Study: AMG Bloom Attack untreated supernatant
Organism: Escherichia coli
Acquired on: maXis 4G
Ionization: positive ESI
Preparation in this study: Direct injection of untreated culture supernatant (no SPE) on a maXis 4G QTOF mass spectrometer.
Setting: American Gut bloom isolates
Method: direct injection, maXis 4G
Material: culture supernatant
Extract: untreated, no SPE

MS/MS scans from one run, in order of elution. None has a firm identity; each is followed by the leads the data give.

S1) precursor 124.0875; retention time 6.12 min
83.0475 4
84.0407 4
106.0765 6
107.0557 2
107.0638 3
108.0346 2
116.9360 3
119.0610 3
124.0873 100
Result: Likely formula C6H9N3 ([M+H]+, ion C6H10N3+).

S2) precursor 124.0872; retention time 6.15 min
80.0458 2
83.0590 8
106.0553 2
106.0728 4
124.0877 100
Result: Ion formula C6H10N3+; adduct and structure open. A better scan would help confirm this.

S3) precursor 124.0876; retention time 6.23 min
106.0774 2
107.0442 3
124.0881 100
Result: Ion formula probably C6H10N3+. A better scan would help confirm this.

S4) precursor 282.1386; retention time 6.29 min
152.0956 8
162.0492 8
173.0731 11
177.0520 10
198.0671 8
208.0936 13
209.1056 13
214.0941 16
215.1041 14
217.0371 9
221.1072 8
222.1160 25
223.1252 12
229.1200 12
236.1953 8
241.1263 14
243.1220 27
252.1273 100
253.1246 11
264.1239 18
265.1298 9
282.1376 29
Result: Precursor loses CH2O to 252.1273, C2H4O2 to 222.1160.

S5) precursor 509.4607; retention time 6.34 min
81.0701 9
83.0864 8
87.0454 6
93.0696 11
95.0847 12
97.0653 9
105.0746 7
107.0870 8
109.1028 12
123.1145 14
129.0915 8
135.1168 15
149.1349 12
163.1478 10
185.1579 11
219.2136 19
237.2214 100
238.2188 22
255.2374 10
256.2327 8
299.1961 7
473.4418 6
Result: Tentative formulas, best first: C32H61O4+, score 0.20. Low-mass fragments fit 163.1478 C12H19+, 135.1168 C10H15+, 93.0696 C7H9+.

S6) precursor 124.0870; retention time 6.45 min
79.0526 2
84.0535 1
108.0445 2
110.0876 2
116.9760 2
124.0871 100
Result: Ion formula probably C6H10N3+.

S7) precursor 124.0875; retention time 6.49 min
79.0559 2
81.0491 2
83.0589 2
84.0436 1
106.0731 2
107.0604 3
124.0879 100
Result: Ion formula C6H10N3+; adduct and structure open. A better scan would help confirm this.

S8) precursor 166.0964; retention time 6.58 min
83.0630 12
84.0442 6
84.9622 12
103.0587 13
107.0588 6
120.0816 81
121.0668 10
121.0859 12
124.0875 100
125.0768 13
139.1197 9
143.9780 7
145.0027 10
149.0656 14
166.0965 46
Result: Low-mass fragments fit 120.0816 C8H10N+, 84.0442 C4H6NO+. Possible markers: 120.0816 (phenylalanine immonium).

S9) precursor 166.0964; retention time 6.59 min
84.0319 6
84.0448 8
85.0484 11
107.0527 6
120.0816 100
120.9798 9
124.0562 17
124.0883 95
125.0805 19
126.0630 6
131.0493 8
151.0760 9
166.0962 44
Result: Low-mass fragments fit 120.0816 C8H10N+, 84.0448 C4H6NO+. Possible markers: 120.0816 (phenylalanine immonium).

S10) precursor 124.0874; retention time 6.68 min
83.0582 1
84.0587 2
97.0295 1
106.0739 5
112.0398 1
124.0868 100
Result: Ion formula C6H10N3+; adduct and structure open.

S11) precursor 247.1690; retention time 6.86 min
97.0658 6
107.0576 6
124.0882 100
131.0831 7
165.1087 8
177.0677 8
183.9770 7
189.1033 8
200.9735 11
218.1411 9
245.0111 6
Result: Ion formula probably C12H19N6+. A better scan would help confirm this.

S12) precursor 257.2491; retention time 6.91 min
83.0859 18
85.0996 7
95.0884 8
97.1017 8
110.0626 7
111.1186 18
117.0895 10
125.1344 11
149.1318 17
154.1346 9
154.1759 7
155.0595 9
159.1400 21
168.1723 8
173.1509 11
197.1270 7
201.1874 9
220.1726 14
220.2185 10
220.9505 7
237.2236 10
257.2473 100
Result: Ion formula probably C16H33O2+.

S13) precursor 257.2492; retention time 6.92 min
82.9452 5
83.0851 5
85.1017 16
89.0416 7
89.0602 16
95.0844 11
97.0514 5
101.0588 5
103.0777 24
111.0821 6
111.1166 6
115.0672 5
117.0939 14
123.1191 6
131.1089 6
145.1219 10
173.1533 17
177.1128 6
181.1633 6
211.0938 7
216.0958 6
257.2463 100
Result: Ion formula probably C16H33O2+.

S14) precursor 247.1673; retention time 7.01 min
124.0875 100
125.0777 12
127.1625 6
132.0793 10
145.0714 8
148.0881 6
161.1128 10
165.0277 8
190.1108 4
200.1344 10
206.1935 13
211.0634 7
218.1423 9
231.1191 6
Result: Ion formula C12H19N6+; adduct and structure open. A better scan would help confirm this. Estimated probability 0.97.

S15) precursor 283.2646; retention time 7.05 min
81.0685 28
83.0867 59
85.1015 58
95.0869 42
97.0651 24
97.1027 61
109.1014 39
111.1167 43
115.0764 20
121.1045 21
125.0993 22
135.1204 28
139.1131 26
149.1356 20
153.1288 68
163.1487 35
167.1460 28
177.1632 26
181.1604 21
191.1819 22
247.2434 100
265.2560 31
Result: Ion formula C18H35O2+; adduct and structure open. A better scan would help confirm this.

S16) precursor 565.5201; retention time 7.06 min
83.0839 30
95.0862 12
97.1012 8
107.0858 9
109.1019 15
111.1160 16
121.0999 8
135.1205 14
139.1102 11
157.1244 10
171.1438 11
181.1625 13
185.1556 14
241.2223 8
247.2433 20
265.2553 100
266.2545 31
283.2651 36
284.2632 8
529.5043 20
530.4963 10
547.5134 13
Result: Ion formula probably C36H69O4+. This spectrum alone may not be enough to confirm it. Some main peaks are unassigned, so the spectrum may be mixed.

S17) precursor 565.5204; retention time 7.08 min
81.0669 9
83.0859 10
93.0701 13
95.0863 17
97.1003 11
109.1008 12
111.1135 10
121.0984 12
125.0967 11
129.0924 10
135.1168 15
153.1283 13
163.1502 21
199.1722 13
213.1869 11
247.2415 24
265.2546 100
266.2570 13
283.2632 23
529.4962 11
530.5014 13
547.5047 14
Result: Precursor loses 2 H2O to 529.4962. Low-mass fragments fit 153.1283 C10H17O+, 135.1168 C10H15+, 95.0863 C7H11+.

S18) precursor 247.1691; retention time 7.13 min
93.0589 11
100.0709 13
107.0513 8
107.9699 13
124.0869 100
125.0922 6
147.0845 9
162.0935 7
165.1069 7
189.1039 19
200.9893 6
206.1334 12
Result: Ion formula probably C16H23O2+. A better scan would help confirm this.

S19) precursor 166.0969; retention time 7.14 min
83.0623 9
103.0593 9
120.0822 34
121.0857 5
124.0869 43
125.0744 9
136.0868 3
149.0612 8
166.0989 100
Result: Ion formula probably C8H12N3O+. A better scan would help confirm this.

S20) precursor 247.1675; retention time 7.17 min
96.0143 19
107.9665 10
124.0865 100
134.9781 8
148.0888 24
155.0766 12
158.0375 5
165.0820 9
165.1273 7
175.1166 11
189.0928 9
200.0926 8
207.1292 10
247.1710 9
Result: Ion formula C12H19N6+; adduct and structure open. A better scan would help confirm this. Estimated probability 0.94.

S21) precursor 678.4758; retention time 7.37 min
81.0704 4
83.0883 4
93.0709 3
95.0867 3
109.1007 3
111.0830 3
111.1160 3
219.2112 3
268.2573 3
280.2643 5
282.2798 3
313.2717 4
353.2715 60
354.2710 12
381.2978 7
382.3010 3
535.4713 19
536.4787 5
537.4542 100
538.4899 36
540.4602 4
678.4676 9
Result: Probably PS O-29:1, C35H68NO9P, as [M+H]+. A better scan would help confirm this. Estimated probability 0.75.

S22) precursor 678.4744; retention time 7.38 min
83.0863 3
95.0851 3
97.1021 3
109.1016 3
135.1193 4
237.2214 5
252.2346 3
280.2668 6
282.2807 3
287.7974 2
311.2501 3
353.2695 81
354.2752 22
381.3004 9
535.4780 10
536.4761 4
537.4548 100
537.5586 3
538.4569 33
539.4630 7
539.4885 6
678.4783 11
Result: Assigned ions: 537.4548 C33H61O5+, 381.3004 C23H41O4+, 353.2695 C21H37O4+, 237.2214 C16H29O+. Probably PS O-29:1, C35H68NO9P, as [M+H]+. Estimated probability 0.78.
